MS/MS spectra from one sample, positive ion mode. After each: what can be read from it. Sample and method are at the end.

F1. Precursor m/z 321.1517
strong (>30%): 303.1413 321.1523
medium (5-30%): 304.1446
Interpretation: Tentative composition C12H26NaO8+. Another ion of the same compound would help confirm this. tR 1.5 min.
Peak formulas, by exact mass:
321.1523: C12H26NaO8+ precursor
303.1413: C12H24NaO7+ (loss of H2O)

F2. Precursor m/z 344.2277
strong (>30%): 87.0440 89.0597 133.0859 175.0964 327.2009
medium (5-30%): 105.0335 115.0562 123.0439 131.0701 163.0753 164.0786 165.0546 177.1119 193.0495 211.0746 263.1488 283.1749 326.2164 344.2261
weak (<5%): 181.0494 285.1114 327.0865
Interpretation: Tentatively heptaethylene glycol, OCCOCCOCCOCCOCCOCCOCCO (C14H30O8, [M+NH4]+). Likely class: Organooxygen compounds. tR 1.5 min.
Structure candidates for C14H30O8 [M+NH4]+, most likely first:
heptaethylene glycol, OCCOCCOCCOCCOCCOCCOCCO (0.64)
not listed (0.36)
Peak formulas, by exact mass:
344.2261: C14H34NO8+ precursor
327.2009: C14H31O8+ (loss of NH3)
326.2164: C14H32NO7+ (loss of H2O)
283.1749: C12H27O7+ (loss of C2H7NO)
263.1488: C12H23O6+ (loss of C2H11NO2)
177.1119: C8H17O4+ (loss of C6H17NO4)
175.0964: C8H15O4+ (loss of C6H19NO4)
165.0546: C9H9O3+ (loss of C5H25NO5)
163.0753: C10H11O2+ (loss of C4H23NO6)
133.0859: C6H13O3+
131.0701: C6H11O3+
123.0439: C7H7O2+
105.0335: C7H5O+
89.0597: C4H9O2+
87.0440: C4H7O2+

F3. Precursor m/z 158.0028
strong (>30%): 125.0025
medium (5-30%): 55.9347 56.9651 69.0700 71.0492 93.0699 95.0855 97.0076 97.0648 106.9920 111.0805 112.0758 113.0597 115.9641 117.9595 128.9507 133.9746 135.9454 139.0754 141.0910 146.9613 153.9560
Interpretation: Not annotated. tR 1.6 min.

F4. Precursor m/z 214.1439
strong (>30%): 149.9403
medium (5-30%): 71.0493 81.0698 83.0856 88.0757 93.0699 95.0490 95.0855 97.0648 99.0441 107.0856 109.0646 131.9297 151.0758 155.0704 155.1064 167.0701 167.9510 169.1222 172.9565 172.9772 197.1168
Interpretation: C11H20NO3+; most likely C11H16O3 as [M+NH4]+. No structure assigned. Some main peaks are unassigned, so the spectrum may be mixed. tR 1.6 min.

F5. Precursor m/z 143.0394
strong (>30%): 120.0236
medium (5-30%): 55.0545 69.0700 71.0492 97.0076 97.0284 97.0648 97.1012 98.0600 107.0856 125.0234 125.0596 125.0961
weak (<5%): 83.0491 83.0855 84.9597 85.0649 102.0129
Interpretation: Low-mass fragments fit 98.0600 C5H8NO+, 97.0648 C6H9O+, 71.0492 C4H7O+, 69.0700 C5H9+. tR 1.6 min.

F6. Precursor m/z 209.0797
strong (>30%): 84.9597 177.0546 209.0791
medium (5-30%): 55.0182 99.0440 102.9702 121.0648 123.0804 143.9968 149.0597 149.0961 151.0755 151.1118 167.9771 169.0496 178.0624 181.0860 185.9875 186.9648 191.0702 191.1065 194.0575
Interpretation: Neutral losses: H2O to 191.0702, CH4O to 177.0546, C2H4O2 to 149.0597, C3H2O3 to 123.0804. Low-mass fragments fit 169.0496 C8H9O4+, 151.0755 C9H11O2+, 149.0961 C10H13O+, 123.0804 C8H11O+, 121.0648 C8H9O+, 99.0440 C5H7O2+, 55.0182 C3H3O+. tR 1.6 min.

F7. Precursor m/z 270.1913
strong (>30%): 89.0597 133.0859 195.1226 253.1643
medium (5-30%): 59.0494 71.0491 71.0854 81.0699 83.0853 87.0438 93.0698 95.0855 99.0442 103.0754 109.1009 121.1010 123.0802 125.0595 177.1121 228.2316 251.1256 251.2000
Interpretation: Tentative composition C11H28NO6+. A better scan would help confirm this. tR 1.6 min.
Structure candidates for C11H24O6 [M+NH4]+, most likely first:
CC(CO)OCCOCCOCCOCCO (in silico) (0.06)
CC(O)COCCOCCOCCOCCO (0.06)
2,5,8,11,14-Pentaoxahexadecan-16-ol, COCCOCCOCCOCCOCCO (0.04)
not listed (0.84)
Peak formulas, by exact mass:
253.1643: C11H25O6+ (loss of NH3)
195.1226: C8H19O5+ (loss of C3H9NO)
177.1121: C8H17O4+ (loss of C3H11NO2)
133.0859: C6H13O3+ (loss of C5H15NO3)
125.0595: C7H9O2+ (loss of C4H19NO4)
123.0802: C8H11O+ (loss of C3H17NO5)
121.1010: C9H13+ (loss of C2H15NO6)
109.1009: C8H13+ (loss of C3H15NO6)
103.0754: C5H11O2+ (loss of C6H17NO4)
99.0442: C5H7O2+ (loss of C6H21NO4)
95.0855: C7H11+ (loss of C4H17NO6)
93.0698: C7H9+ (loss of C4H19NO6)
89.0597: C4H9O2+ (loss of C7H19NO4)
87.0438: C4H7O2+ (loss of C7H21NO4)
83.0853: C6H11+ (loss of C5H17NO6)
81.0699: C6H9+ (loss of C5H19NO6)
71.0854: C5H11+ (loss of C6H17NO6)
71.0491: C4H7O+ (loss of C7H21NO5)
59.0494: C3H7O+

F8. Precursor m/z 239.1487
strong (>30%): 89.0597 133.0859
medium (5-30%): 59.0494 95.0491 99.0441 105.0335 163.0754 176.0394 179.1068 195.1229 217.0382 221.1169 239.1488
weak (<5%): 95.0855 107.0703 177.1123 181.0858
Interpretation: Tentatively pentaethylene glycol, OCCOCCOCCOCCOCCO or a related isomer (C10H22O6, [M+H]+). Likely class: Organooxygen compounds. tR 1.6 min.
Structure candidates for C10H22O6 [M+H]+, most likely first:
pentaethylene glycol, OCCOCCOCCOCCOCCO (0.38)
not listed (0.62)
Peak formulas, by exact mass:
239.1488: C10H23O6+ precursor
195.1229: C8H19O5+ (loss of C2H4O)
177.1123: C8H17O4+ (loss of C2H6O2)
133.0859: C6H13O3+ (loss of C4H10O3)
107.0703: C4H11O3+ (loss of C6H12O3)
105.0335: C7H5O+ (loss of C3H18O5)
99.0441: C5H7O2+ (loss of C5H16O4)
95.0855: C7H11+ (loss of C3H12O6)
95.0491: C6H7O+ (loss of C4H16O5)
89.0597: C4H9O2+ (loss of C6H14O4)
59.0494: C3H7O+ (loss of C7H16O5)

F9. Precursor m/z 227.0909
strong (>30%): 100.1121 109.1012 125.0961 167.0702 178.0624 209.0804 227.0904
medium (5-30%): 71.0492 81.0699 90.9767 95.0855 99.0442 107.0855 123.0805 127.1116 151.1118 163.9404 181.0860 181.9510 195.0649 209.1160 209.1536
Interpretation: C11H15O5+; most likely C11H14O5 as [M+H]+. No structure assigned. tR 1.7 min.
Peak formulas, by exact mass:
227.0904: C11H15O5+ precursor
209.0804: C11H13O4+ (loss of H2O)
195.0649: C10H11O4+ (loss of CH4O)
181.0860: C10H13O3+ (loss of CH2O2)
178.0624: C10H10O3+•
167.0702: C9H11O3+ (loss of C2H4O2)
127.1116: C8H15O+ (loss of C3O4)
125.0961: C8H13O+ (loss of C3H2O4)
123.0805: C8H11O+ (loss of C3H4O4)
109.1012: C8H13+ (loss of C3H2O5)
107.0855: C8H11+ (loss of C3H4O5)
99.0442: C5H7O2+ (loss of C6H8O3)
95.0855: C7H11+ (loss of C4H4O5)
81.0699: C6H9+ (loss of C5H6O5)
71.0492: C4H7O+ (loss of C7H8O4)

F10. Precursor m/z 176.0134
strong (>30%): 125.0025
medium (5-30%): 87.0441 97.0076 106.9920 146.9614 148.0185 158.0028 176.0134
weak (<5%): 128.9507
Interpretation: Neutral losses: H2O to 158.0028. tR 1.7 min.

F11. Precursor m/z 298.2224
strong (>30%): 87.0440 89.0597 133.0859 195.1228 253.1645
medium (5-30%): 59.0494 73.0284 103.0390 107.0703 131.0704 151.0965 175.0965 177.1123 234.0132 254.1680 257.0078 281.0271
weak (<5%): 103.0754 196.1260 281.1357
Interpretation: Tentative composition C13H32NO6+. tR 1.7 min.
Peak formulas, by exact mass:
253.1645: C11H25O6+ (loss of C2H7N)
195.1228: C8H19O5+ (loss of C5H13NO)
151.0965: C6H15O4+ (loss of C7H17NO2)
133.0859: C6H13O3+ (loss of C7H19NO3)
131.0704: C6H11O3+ (loss of C7H21NO3)
107.0703: C4H11O3+ (loss of C9H21NO3)
103.0754: C5H11O2+ (loss of C8H21NO4)
103.0390: C4H7O3+ (loss of C9H25NO3)
89.0597: C4H9O2+
87.0440: C4H7O2+
73.0284: C3H5O2+
59.0494: C3H7O+

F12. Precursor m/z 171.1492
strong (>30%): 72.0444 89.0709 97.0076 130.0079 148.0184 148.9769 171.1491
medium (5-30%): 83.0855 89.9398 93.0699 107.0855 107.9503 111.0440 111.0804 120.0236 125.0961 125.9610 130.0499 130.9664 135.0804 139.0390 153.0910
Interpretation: Tentative composition C9H19N2O+. A better scan would help confirm this. Some main peaks are unassigned, so the spectrum may be mixed. tR 1.7 min.

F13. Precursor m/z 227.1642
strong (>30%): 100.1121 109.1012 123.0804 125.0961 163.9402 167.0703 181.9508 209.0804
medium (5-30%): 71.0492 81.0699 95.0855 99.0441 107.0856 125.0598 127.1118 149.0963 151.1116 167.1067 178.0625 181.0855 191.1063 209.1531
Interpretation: C13H23O3+; most likely C13H22O3 as [M+H]+. No structure assigned. tR 1.7 min.
Peak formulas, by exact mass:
209.1531: C13H21O2+ (loss of H2O)
167.1067: C10H15O2+ (loss of C3H8O)
151.1116: C10H15O+ (loss of C3H8O2)
149.0963: C10H13O+ (loss of C3H10O2)
127.1118: C8H15O+ (loss of C5H8O2)
125.0961: C8H13O+ (loss of C5H10O2)
125.0598: C7H9O2+ (loss of C6H14O)
123.0804: C8H11O+ (loss of C5H12O2)
109.1012: C8H13+ (loss of C5H10O3)
107.0856: C8H11+ (loss of C5H12O3)
99.0441: C5H7O2+ (loss of C8H16O)
95.0855: C7H11+ (loss of C6H12O3)
81.0699: C6H9+ (loss of C7H14O3)
71.0492: C4H7O+ (loss of C9H16O2)

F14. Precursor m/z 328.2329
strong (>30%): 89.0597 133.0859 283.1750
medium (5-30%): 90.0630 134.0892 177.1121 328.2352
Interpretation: Tentatively CCOCCOCCOCCOCCOCCOCCO (C14H30O7, [M+NH4]+). Likely class: Organooxygen compounds. tR 1.7 min.
Structure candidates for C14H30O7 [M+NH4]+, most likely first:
CCOCCOCCOCCOCCOCCOCCO (0.62)
not listed (0.38)
Peak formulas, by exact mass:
328.2352: C14H34NO7+ precursor
283.1750: C12H27O7+ (loss of C2H7N)
177.1121: C8H17O4+ (loss of C6H17NO3)
133.0859: C6H13O3+ (loss of C8H21NO4)
89.0597: C4H9O2+

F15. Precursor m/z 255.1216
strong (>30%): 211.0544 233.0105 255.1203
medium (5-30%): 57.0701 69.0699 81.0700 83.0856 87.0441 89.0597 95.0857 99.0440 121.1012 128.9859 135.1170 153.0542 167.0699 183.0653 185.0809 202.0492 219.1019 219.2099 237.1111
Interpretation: Neutral losses: H2O to 237.1111. Low-mass fragments fit 153.0542 C8H9O3+, 135.1170 C10H15+, 121.1012 C9H13+, 99.0440 C5H7O2+, 95.0857 C7H11+, 89.0597 C4H9O2+, 87.0441 C4H7O2+, 83.0856 C6H11+, 81.0700 C6H9+, 69.0699 C5H9+, 57.0701 C4H9+. Often a marker: 89.0597 (polyethylene glycol unit); isomers are possible. tR 1.8 min.

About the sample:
Source given for the study: built environment
Instrument: Q Exactive
Study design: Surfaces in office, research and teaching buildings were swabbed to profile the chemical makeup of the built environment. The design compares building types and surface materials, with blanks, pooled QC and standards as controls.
Run details: extract: 50% ethanol; method: C18 positive ESI Q Exactive Plus; setting: office building; material: metal surface swab; surface location: building_door_handle
Project: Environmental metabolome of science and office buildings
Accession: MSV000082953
